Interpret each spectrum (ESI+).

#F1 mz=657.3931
70.0651   0.44 = C4H8N+, 72.0807   0.48 = C4H10N+, 84.0809   0.35 = C5H10N+, 86.0965   0.34 = C5H12N+, 87.0553   1.00 = C3H7N2O+, 115.0867   0.49 = C5H11N2O+, 116.0708   0.10 = C5H10NO2+, 143.0814   0.43 = C6H11N2O2+, 169.1337   0.13 = C9H17N2O+, 186.0868   0.15 = C7H12N3O3+,
186.1237   0.32 = C8H16N3O2+, 257.1246   0.47, 328.1987   0.21 = C14H26N5O4+, 356.1918   0.37, 427.2673   0.12, 438.2353   0.13 = C20H32N5O6+, 455.2608   0.40 = C20H35N6O6+, 551.3202   0.12 = C26H43N6O7+
Interpretation: Ion formula probably C29H53N8O9+. It comes off at 3.9 min.

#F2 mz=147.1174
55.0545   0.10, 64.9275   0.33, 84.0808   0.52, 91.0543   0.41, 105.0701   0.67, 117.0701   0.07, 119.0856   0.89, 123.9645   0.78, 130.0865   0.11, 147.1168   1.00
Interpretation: Losses from the precursor: C2H4 to 119.0856, C3H6 to 105.0701, C4H8 to 91.0543. By mass alone: 119.0856 C9H11+, 117.0701 C9H9+, 105.0701 C8H9+, 91.0543 C7H7+, 55.0545 C4H7+. Often a marker: 91.0543 (benzyl or tropylium); isomers are possible. It comes off at 3.9 min.

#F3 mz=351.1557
56.0497   0.09 = C3H6N+, 70.0652   0.17 = C4H8N+, 84.0808   1.00 = C5H10N+, 103.0543   0.14 = C8H7+, 107.0490   0.09 = C7H7O+, 112.0757   0.56 = C6H10NO+, 120.0809   0.73 = C8H10N+, 130.0864   0.16 = C6H12NO2+, 131.0493   0.09 = C9H7O+, 133.0318   0.14,
140.0706   0.73 = C7H10NO2+, 166.0865   0.57 = C9H12NO2+, 186.0759   0.18 = C8H12NO4+, 186.0904   0.10 = C12H12NO+, 221.0960   0.15 = C16H13O+, 222.1487   0.26 = C13H20NO2+, 232.0973   0.14 = C13H14NO3+, 351.1555   0.21 = C17H23N2O6+ precursor
Interpretation: Ion formula probably C17H23N2O6+. It comes off at 3.6 min.
Ranked candidates for C17H22N2O6 [M+H]+: CCC(=O)NC(CCC(=O)NC(Cc1ccccc1)C(=O)O)C(=O)O (in silico): 0.15 | not listed: 0.85

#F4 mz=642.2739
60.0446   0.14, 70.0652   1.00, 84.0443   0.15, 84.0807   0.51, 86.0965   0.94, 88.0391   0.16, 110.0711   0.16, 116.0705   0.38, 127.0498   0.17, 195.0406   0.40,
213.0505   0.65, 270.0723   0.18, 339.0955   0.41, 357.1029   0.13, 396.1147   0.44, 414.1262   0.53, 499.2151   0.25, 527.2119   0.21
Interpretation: By mass alone: 127.0498 C5H7N2O2+, 116.0705 C5H10NO2+, 88.0391 C3H6NO2+, 86.0965 C5H12N+, 84.0807 C5H10N+, 84.0443 C4H6NO+, 70.0652 C4H8N+, 60.0446 C2H6NO+. Often a marker: 84.0807 (lysine or pipecolate immonium), 84.0443 (glutamate or glutamine fragment), 70.0652 (proline immonium); isomers are possible. It comes off at 3.7 min.

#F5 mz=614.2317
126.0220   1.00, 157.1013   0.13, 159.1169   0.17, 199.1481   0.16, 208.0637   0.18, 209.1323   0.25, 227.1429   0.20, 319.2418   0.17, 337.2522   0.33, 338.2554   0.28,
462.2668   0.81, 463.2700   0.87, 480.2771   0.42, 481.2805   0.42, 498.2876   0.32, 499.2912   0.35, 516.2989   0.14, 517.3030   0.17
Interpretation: By mass alone: 159.1169 C12H15+, 157.1013 C12H13+. It comes off at 5.0 min.

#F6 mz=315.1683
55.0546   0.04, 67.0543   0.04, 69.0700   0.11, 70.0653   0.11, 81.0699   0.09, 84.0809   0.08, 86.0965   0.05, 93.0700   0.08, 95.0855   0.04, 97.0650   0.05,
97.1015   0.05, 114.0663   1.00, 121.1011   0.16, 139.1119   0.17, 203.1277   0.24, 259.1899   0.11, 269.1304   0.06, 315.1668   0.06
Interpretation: By mass alone: 139.1119 C9H15O+, 121.1011 C9H13+, 93.0700 C7H9+, 84.0809 C5H10N+, 81.0699 C6H9+, 70.0653 C4H8N+, 69.0700 C5H9+. Ranked ion formulas (unconfirmed): C13H23N4O5+ (91% of fragment height). It comes off at 3.8 min.

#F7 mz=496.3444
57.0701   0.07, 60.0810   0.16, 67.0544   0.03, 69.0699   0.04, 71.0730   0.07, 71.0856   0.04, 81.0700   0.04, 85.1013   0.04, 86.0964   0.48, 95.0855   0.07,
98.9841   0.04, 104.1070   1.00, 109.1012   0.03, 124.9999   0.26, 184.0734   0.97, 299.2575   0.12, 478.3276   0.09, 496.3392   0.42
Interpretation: By mass alone: 104.1070 C5H14NO+, 95.0855 C7H11+, 86.0964 C5H12N+, 60.0810 C3H10N+, 57.0701 C4H9+. Often a marker: 104.1070 (choline); isomers are possible. It comes off at 7.4 min.

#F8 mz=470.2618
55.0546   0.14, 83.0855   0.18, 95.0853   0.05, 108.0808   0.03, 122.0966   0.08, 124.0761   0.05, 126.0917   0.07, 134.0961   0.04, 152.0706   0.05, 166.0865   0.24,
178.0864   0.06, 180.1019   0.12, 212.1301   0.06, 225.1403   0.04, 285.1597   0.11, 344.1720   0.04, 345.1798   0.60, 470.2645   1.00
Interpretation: By mass alone: 134.0961 C9H12N+, 126.0917 C7H12NO+, 124.0761 C7H10NO+, 122.0966 C8H12N+, 108.0808 C7H10N+, 95.0853 C7H11+, 83.0855 C6H11+, 55.0546 C4H7+. It comes off at 6.0 min.

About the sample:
Species: Mus musculus
MS platform: Q Exactive
Material: feces
Strain: C57BL/6J
Method: Q Exactive
Study: Hyperglycemic Gut Antibiotic Resilience
